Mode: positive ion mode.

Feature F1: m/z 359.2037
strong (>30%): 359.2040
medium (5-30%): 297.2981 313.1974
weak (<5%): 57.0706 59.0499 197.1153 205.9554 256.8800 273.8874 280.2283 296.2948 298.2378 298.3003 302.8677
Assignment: Ion formula probably C16H32NaO7+. The call may need more than this one scan. It comes off at 51.2 min.

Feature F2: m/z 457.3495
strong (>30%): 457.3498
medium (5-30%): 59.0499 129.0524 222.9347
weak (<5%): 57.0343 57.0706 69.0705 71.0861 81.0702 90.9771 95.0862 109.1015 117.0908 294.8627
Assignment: Fragments with one fitting formula: 109.1015 C8H13+, 95.0862 C7H11+, 81.0702 C6H9+, 71.0861 C5H11+, 69.0705 C5H9+, 59.0499 C3H7O+, 57.0706 C4H9+, 57.0343 C3H5O+. It comes off at 51.3 min.

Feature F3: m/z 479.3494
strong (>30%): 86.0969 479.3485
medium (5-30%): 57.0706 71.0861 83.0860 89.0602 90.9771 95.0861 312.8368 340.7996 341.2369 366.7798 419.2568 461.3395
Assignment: Mass differences fit H2O to 461.3395. Ranked ion formulas (unconfirmed): C27H47N2O5+ (59% of fragment height). The first would be C27H46N2O5 as [M+H]+. If C27H47N2O5+: peaks explained: 461.3395 C27H45N2O4+, 95.0861 C7H11+, 86.0969 C5H12N+, 83.0860 C6H11+, 71.0861 C5H11+, 57.0706 C4H9+. It comes off at 51.3 min.

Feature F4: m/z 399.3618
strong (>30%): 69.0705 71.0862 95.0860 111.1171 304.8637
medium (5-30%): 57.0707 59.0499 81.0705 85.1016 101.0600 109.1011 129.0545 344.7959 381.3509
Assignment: Fragments with one fitting formula: 111.1171 C8H15+, 109.1011 C8H13+, 101.0600 C5H9O2+, 95.0860 C7H11+, 85.1016 C6H13+, 81.0705 C6H9+, 71.0862 C5H11+, 69.0705 C5H9+, 59.0499 C3H7O+, 57.0707 C4H9+. It comes off at 51.3 min.

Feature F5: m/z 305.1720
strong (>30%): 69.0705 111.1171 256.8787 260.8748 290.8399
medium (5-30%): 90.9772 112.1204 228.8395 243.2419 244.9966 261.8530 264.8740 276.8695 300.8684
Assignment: Fragments with one fitting formula: 111.1171 C8H15+, 69.0705 C5H9+. It comes off at 51.3 min.

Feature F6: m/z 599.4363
strong (>30%): 59.0499 [C3H7O+] 101.0602 [C5H9O2+]
medium (5-30%): 57.0341 [C3H5O+] 89.0598 [C4H9O2+] 90.9771 117.0913 [C6H13O2+] 139.0162 362.7832 471.6869 487.6785 532.6757 541.6605
weak (<5%): 364.7814 503.6754
Assignment: Tentatively PPG (10), CC(O)COC(C)COC(C)COC(C)COC(C)COC(C)COC(C)COC(C)COC(C)COC(C)CO or a related isomer (C30H62O11, [M+H]+). Another ion of the same compound would help confirm this. Estimated probability 0.54. It comes off at 51.3 min.

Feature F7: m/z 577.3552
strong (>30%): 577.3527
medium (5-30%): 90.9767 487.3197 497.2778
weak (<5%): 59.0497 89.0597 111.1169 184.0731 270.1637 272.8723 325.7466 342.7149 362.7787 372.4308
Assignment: Fragments with one fitting formula: 111.1169 C8H15+, 89.0597 C4H9O2+, 59.0497 C3H7O+. Possible markers: 89.0597 (polyethylene glycol unit). It comes off at 51.3 min.

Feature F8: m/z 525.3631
strong (>30%): 101.0601 [C5H9O2+]
medium (5-30%): 57.0706 [C4H9+] 59.0499 [C3H7O+] 67.0616 67.0653 69.0705 [C5H9+] 89.0602 [C4H9O2+] 90.9772 338.8015 340.8000 362.7823 364.7788 366.7781 367.7768
Assignment: Ion formula probably C26H53O10+. Estimated probability 0.60. It comes off at 51.3 min.
Possible structures for C26H52O10 [M+H]+ (probability): CC(=O)OC(C)COC(C)COC(C)COC(C)COC(C)COC(C)COC(C)COC(C)CO (in silico) 6%; CC(=O)OCCCOCCCOCCCOCCCOCCCOCCCOCCCOCCCO 3%; CC(=O)OCC(C)OCC(C)OCC(C)OCC(C)OCC(C)OCC(C)OCC(C)OCC(C)O (in silico) 3%; something else 88%

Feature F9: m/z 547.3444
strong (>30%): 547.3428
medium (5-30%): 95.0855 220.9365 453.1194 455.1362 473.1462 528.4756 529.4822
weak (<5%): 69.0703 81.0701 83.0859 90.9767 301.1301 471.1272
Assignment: Fragments with one fitting formula: 95.0855 C7H11+, 83.0859 C6H11+, 81.0701 C6H9+, 69.0703 C5H9+. It comes off at 51.4 min.

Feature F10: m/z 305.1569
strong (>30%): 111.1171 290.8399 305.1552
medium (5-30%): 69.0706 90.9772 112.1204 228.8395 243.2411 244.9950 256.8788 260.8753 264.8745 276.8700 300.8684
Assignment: Fragments with one fitting formula: 111.1171 C8H15+, 69.0706 C5H9+. It comes off at 51.4 min.

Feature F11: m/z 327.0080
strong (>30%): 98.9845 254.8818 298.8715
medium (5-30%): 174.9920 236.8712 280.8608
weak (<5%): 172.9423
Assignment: Ion formula probably C9H19Cl3O4P+. Some main peaks are unassigned, so the spectrum may be mixed. It comes off at 51.4 min.

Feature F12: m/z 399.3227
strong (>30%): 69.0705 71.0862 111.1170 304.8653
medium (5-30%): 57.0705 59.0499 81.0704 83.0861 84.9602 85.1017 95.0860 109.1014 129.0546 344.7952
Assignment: Fragments with one fitting formula: 111.1170 C8H15+, 109.1014 C8H13+, 95.0860 C7H11+, 85.1017 C6H13+, 83.0861 C6H11+, 81.0704 C6H9+, 71.0862 C5H11+, 69.0705 C5H9+, 59.0499 C3H7O+, 57.0705 C4H9+. It comes off at 51.5 min.

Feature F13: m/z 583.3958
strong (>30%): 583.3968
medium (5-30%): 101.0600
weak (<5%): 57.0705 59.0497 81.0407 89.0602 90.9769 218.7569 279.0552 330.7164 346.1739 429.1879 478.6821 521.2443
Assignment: Fragments with one fitting formula: 101.0600 C5H9O2+, 89.0602 C4H9O2+, 59.0497 C3H7O+, 57.0705 C4H9+. Possible markers: 89.0602 (polyethylene glycol unit). Ranked ion formulas (unconfirmed): C31H55N2O8+ (62% of fragment height). It comes off at 51.5 min.

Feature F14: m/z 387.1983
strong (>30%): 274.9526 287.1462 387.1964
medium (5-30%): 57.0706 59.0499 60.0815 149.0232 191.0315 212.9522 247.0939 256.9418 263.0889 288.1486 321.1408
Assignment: Fragments with one fitting formula: 60.0815 C3H10N+, 59.0499 C3H7O+, 57.0706 C4H9+. It comes off at 51.5 min.

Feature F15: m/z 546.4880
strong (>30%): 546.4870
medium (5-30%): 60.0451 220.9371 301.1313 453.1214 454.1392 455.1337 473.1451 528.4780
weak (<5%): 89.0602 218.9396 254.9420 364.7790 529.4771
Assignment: Ion formula probably C35H64NO3+. A better scan would help confirm this. It comes off at 51.5 min.

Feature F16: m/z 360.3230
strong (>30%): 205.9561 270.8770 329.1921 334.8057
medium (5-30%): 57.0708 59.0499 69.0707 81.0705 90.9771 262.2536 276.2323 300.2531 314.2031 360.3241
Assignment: Ion formula C22H43NNaO+; adduct and structure open. Another ion of the same compound would help confirm this. It comes off at 51.6 min.

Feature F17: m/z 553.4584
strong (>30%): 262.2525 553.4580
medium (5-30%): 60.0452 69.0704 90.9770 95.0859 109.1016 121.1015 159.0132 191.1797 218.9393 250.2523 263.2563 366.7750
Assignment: Fragments with one fitting formula: 121.1015 C9H13+, 109.1016 C8H13+, 95.0859 C7H11+, 69.0704 C5H9+, 60.0452 C2H6NO+. It comes off at 51.6 min.

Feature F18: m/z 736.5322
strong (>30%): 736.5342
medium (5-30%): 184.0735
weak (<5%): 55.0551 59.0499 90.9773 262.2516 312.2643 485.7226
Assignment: Fragments with one fitting formula: 59.0499 C3H7O+, 55.0551 C4H7+. It comes off at 51.7 min.

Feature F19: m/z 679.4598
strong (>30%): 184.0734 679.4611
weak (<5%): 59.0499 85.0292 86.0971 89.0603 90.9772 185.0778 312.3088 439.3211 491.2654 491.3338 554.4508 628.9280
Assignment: Fragments with one fitting formula: 89.0603 C4H9O2+, 86.0971 C5H12N+, 59.0499 C3H7O+. It comes off at 51.7 min.

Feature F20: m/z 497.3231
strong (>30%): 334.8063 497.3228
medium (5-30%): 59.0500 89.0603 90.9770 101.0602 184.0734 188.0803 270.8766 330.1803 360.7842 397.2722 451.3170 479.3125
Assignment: Fragments with one fitting formula: 101.0602 C5H9O2+, 89.0603 C4H9O2+. Possible markers: 89.0603 (polyethylene glycol unit). It comes off at 51.7 min.

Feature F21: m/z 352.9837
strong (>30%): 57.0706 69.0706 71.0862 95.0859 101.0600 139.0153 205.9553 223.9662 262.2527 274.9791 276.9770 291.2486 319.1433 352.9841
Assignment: Fragments with one fitting formula: 101.0600 C5H9O2+, 95.0859 C7H11+, 71.0862 C5H11+, 69.0706 C5H9+, 57.0706 C4H9+. It comes off at 51.7 min.

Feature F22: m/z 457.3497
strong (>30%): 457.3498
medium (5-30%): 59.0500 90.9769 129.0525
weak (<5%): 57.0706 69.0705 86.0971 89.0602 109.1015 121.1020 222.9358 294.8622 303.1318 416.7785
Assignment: Fragments with one fitting formula: 121.1020 C9H13+, 109.1015 C8H13+, 89.0602 C4H9O2+, 86.0971 C5H12N+, 69.0705 C5H9+, 57.0706 C4H9+. Possible markers: 89.0602 (polyethylene glycol unit). It comes off at 51.8 min.

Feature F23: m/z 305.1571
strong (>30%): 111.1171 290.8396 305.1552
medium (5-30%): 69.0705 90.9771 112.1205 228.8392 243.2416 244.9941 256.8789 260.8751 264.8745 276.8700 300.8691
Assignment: Fragments with one fitting formula: 111.1171 C8H15+, 69.0705 C5H9+. It comes off at 51.8 min.

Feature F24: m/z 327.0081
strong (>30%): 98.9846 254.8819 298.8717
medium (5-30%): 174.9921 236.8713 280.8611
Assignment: Ion formula probably C9H19Cl3O4P+. It comes off at 51.9 min.

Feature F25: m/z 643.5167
strong (>30%): 262.2528 [C18H32N+] 500.4829 [C34H62NO+ loss of C2H10NO4P]
medium (5-30%): 59.0499 [C3H7O+] 69.0704 [C5H9+] 81.0704 [C6H9+] 83.0862 [C6H11+] 95.0862 [C7H11+] 280.2633 [C18H34NO+] 501.4851 518.4949 [C34H64NO2+ loss of C2H8NO3P]
weak (<5%): 67.0549 [C5H7+] 89.0603
Assignment: Tentatively CCCCCCCCCC=CCCC=CC(O)C(COP(=O)(O)CCN)NC(=O)CCCCCCCCCCCCCCC or a related isomer (C36H71N2O5P, [M+H]+). Likely class: Sphingolipids. Estimated probability 0.52. It comes off at 52.0 min.
Possible structures for C36H71N2O5P [M+H]+ (probability): CCCCCCCCCC=CCCC=CC(O)C(COP(=O)(O)CCN)NC(=O)CCCCCCCCCCCCCCC 38%; something else 62%

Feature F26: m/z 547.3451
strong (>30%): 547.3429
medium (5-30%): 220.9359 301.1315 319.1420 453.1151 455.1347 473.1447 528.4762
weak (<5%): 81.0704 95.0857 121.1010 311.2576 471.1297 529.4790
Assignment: Fragments with one fitting formula: 121.1010 C9H13+, 95.0857 C7H11+, 81.0704 C6H9+. It comes off at 52.1 min.

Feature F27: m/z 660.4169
strong (>30%): 312.1663 [C12H26NO8+]
medium (5-30%): 59.0499 [C3H7O+] 89.0601 [C4H9O2+] 248.2383 [C17H30N+] 260.2380 [C18H30N+] 262.2527 [C18H32N+] 324.1656 [C13H26NO8+] 342.1777 [C13H28NO9+] 360.1873 [C13H30NO10+] 498.4666 499.4706 516.4757 517.4786 566.3906 [C28H56NO10+ loss of C2H6O4]
Assignment: Ion formula probably C30H62NO14+. The call may need more than this one scan. Estimated probability 0.53. It comes off at 52.2 min.

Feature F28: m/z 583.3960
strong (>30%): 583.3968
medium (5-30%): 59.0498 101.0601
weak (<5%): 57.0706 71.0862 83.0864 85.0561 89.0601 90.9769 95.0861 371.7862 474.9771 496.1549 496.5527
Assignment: Ranked ion formulas (unconfirmed): C29H60O9P+ (66% of fragment height); C34H56NaO6+ (66% of fragment height); C31H55N2O8+ (66% of fragment height). The first would be C29H59O9P as [M+H]+. If C29H60O9P+: fragment formulas: 101.0601 C5H9O2+, 89.0601 C4H9O2+, 83.0864 C6H11+, 71.0862 C5H11+, 59.0498 C3H7O+, 57.0706 C4H9+. It comes off at 52.2 min.

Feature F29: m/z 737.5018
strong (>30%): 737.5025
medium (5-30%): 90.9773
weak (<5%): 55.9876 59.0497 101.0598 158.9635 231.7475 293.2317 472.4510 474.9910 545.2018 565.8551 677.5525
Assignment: Fragments with one fitting formula: 101.0598 C5H9O2+, 59.0497 C3H7O+. It comes off at 52.3 min.

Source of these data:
Source: Bathymodiolus azoricus
Mass spectrometer: Q Exactive
Preparation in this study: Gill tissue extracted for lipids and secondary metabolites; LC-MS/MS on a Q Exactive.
Sample: material: gill tissue
Study: Bathymodiolus comp
MassIVE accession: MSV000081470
